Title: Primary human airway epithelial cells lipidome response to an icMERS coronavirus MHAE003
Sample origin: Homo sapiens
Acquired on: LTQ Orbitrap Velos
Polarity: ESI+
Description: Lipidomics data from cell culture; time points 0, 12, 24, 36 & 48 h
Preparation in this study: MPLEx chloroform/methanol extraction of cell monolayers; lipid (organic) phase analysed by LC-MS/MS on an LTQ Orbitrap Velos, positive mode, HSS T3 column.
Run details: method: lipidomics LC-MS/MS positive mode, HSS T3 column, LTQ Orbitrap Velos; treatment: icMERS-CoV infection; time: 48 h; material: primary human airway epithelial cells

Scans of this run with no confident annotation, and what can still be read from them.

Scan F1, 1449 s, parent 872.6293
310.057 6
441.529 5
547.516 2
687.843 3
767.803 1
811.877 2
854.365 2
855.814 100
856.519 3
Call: The ion is C44H90NO15+. A better scan would help confirm this. Much of the strong signal is not assigned to this ion.

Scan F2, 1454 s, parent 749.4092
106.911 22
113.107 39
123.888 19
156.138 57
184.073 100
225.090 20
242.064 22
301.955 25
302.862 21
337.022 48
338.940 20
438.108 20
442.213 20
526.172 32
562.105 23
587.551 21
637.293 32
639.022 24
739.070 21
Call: Fragments with one fitting formula: 156.138 C9H18NO+, 113.107 C6H13N2+.

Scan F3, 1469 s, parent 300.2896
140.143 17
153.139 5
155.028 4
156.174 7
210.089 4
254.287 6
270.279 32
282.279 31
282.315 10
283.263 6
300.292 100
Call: Ranked ion formulas (unconfirmed): C18H38NO2+ (score 0.92, explains 56%). If right, neutral C18H37NO2, [M+H]+. Under C18H38NO2+: peaks explained: 283.263 C18H35O2+, 282.279 C18H36NO+, 270.279 C17H36NO+, 156.174 C10H22N+, 140.143 C9H18N+. Losses from the precursor: NH3 to 283.263, H2O to 282.279, CH2O to 270.279.

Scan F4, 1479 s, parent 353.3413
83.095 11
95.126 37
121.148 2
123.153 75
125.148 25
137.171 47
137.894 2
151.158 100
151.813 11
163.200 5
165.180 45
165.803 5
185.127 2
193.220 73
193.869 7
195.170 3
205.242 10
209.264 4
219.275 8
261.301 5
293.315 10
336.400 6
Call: The ion is C23H45O2+. A better scan would help confirm this. Much of the strong signal is not assigned to this ion.

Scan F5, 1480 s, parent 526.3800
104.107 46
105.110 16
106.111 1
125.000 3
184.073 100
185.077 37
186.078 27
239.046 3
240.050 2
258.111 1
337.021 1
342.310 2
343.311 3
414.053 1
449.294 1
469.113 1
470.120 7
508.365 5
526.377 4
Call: Tentative composition C26H55NO7P+. What was isolated is the M+2 isotope of that ion.

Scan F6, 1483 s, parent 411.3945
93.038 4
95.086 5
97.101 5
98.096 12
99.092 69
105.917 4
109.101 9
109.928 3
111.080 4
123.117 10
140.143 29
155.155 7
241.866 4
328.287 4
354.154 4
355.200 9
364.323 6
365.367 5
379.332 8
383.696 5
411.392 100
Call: Ranked ion formulas (unconfirmed): C25H51N2O2+ (score 0.54, explains 57%). If right, neutral C25H50N2O2, [M+H]+. Under C25H51N2O2+: peaks explained: 140.143 C9H18N+, 123.117 C9H15+, 111.080 C7H11O+, 109.101 C8H13+, 99.092 C5H11N2+, 98.096 C6H12N+, 97.101 C7H13+, 95.086 C7H11+.

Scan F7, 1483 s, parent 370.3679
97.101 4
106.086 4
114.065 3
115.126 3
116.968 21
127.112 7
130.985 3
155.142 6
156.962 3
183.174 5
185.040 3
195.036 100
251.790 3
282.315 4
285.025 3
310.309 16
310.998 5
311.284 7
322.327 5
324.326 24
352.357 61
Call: Tentative composition C23H48NO2+. A better scan would help confirm this.

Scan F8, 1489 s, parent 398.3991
91.054 6 C7H7+
95.086 8 C7H11+
97.101 10 C7H13+
109.101 8 C8H13+
111.118 3 C8H15+
123.116 4 C9H15+
135.080 6
149.096 5
181.122 4
212.237 15 C14H30N+
213.055 14
222.148 6
226.217 16 C14H28NO+
266.284 22 C18H36N+
309.275 4
324.299 3
328.215 3
337.308 5
338.341 7 C22H44NO+ (C3H8O lost)
352.357 9 C23H46NO+ (C2H6O lost)
380.354 19
398.399 100 C25H52NO2+ (precursor)
Call: Tentative composition C25H52NO2+. A better scan would help confirm this.

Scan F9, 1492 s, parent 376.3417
95.085 25 C7H11+
97.101 28 C7H13+
109.101 34 C8H13+
111.117 34 C8H15+
113.060 100 C6H9O2+
131.070 90 C6H11O3+
136.076 28
293.185 84
302.186 50
302.249 21
358.247 41
Call: Tentative composition C21H46NO4+.
Possible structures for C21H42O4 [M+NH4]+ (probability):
- 2-methyl-6-[(2R)-pentadecan-2-yl]oxyoxane-3,5-diol, CCCCCCCCCCCCCC(C)OC1OC(C)C(O)CC1O, p=0.49
- none of these, p=0.51

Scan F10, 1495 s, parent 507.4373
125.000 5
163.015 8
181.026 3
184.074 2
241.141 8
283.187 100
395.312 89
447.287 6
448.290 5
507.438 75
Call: Ranked ion formulas (unconfirmed): C30H60NaO4+ (score 0.23, explains 87%).

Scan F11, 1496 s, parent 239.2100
95.086 1
98.096 5 C6H12N+
109.101 1
116.968 1
124.112 8 C8H14N+
125.096 5 C8H13O+
126.128 4 C8H16N+
127.131 2
137.132 1
138.128 6 C9H16N+
139.112 6 C9H15O+
139.123 2 C8H15N2+
140.126 2
142.123 1
156.138 1
164.143 7 C11H18N+ (C3H9NO lost)
165.128 1
166.159 1
178.159 3 C12H20N+ (C2H7NO lost)
179.145 1
182.154 37 C11H20NO+ (C3H7N lost)
196.169 12 C12H22NO+ (C2H5N lost)
197.041 1
221.201 9 C14H25N2+ (H2O lost)
222.185 13 C14H24NO+ (NH3 lost)
237.198 1
239.212 100 C14H27N2O+ (precursor)
Call: C14H27N2O+; most likely C14H26N2O as [M+H]+. No structure assigned.

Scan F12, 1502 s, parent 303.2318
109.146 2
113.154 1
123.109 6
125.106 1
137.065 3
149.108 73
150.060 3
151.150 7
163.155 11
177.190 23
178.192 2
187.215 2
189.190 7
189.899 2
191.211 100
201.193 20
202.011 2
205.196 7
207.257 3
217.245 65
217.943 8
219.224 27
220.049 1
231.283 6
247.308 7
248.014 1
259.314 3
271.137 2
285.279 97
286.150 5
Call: The ion is C20H31O2+. A better scan would help confirm this. Much of the strong signal is not assigned to this ion.

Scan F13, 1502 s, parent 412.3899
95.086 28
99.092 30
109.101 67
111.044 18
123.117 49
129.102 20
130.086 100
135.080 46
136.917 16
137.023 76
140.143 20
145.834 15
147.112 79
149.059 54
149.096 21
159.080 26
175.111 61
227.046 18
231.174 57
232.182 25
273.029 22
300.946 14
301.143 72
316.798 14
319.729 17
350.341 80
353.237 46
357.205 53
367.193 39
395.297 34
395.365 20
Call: Ranked ion formulas (unconfirmed): C24H50N3O2+ (score 0.26, explains 57%). Losses from the precursor: NH3 to 395.365. Fragments with one fitting formula: 147.112 C6H15N2O2+, 140.143 C9H18N+, 129.102 C6H13N2O+, 123.117 C9H15+, 109.101 C8H13+, 99.092 C5H11N2+, 95.086 C7H11+.

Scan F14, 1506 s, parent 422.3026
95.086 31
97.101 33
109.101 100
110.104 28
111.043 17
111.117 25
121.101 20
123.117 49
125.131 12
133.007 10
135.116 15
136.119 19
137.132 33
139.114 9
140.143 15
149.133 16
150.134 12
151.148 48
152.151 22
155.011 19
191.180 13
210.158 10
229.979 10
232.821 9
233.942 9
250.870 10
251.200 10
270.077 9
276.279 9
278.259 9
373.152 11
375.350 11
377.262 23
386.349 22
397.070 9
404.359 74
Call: Fragments with one fitting formula: 151.148 C11H19+, 149.133 C11H17+, 140.143 C9H18N+, 137.132 C10H17+, 135.116 C10H15+, 123.117 C9H15+, 121.101 C9H13+, 111.117 C8H15+, 109.101 C8H13+, 97.101 C7H13+, 95.086 C7H11+.

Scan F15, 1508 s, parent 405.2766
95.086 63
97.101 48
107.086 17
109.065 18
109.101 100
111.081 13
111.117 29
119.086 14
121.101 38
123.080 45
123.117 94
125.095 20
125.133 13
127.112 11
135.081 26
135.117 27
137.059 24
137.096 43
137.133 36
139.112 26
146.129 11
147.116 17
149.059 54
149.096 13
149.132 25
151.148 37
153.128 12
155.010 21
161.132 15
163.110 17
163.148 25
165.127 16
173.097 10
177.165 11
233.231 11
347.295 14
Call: Ranked ion formulas (unconfirmed): C28H37O2+ (score 0.26, explains 96%). Fragments with one fitting formula: 165.127 C11H17O+, 163.148 C12H19+, 161.132 C12H17+, 153.128 C10H17O+, 151.148 C11H19+, 149.132 C11H17+, 149.096 C10H13O+, 147.116 C11H15+, 146.129 C6H16N3O+, 139.112 C9H15O+, 137.133 C10H17+, 135.117 C10H15+, 135.081 C9H11O+, 125.133 C9H17+, 123.117 C9H15+, 123.080 C8H11O+, 121.101 C9H13+, 119.086 C9H11+, 111.117 C8H15+, 111.081 C7H11O+, 109.101 C8H13+, 109.065 C7H9O+, 107.086 C8H11+, 97.101 C7H13+, 95.086 C7H11+.
